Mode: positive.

{"spectrum": "S1", "pepmass": 758.5700, "peak_list": [[184.1463, 100], [281.1177, 37, "C18H17O3+"], [341.1029, 9], [429.2354, 24], [503.2486, 45], [698.5450, 7, "C40H77NO6P+ (loss of C2H4O2)"], [699.6934, 6], [700.8016, 10], [740.9690, 25], [742.0026, 10]]}
Annotation: Tentative composition C42H81NO8P+. Likely class: Glycerophospholipids. RT = 4918 s

{"spectrum": "S2", "pepmass": 354.2000, "peak_list": [[103.1223, 100, "C5H15N2+"], [175.1749, 57], [337.3871, 31]]}
Annotation: [M+Na]+ of C15H29N3O5; best candidate, uncertain: Marimastat, CNC(=O)C(NC(=O)C(CC(C)C)C(O)C(=O)NO)C(C)(C)C. RT = 5020 s

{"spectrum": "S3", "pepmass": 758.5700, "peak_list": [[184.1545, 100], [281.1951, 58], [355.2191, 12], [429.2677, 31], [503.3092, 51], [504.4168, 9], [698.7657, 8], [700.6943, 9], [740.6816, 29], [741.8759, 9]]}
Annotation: Tentative composition C42H81NO8P+. A better scan would help confirm this. RT = 5399 s

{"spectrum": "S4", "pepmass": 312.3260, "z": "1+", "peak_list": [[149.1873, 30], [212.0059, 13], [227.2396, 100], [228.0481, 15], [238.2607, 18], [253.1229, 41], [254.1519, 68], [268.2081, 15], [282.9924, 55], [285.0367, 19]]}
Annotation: Tentative composition C20H42NO+. Some main peaks are unassigned, so the spectrum may be mixed. RT = 4965 s

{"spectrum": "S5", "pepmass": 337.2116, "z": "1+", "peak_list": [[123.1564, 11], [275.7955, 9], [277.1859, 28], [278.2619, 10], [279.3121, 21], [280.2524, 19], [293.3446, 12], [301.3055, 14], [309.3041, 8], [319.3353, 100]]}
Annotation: Tentative composition C18H29N2O4+. Some main peaks are unassigned, so the spectrum may be mixed. RT = 5074 s

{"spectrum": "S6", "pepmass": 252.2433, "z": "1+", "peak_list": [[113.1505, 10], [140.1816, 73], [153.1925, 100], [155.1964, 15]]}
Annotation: Ion formula C15H30N3+; adduct and structure open. A better scan would help confirm this. Some main peaks are unassigned, so the spectrum may be mixed. RT = 5401 s

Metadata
Sample origin: Homo sapiens
Instrument: LTQ Orbitrap Velos
Preparation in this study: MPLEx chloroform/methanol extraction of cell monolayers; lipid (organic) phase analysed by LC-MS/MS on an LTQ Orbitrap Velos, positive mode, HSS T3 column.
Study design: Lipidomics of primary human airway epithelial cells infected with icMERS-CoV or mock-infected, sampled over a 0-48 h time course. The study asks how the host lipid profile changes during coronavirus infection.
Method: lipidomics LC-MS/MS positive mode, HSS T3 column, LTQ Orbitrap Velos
Material: primary human airway epithelial cells
Time: 24 h
Treatment: mock infection
Title: Primary human airway epithelial cells lipidome response to an icMERS coronavirus MHAE003
Repository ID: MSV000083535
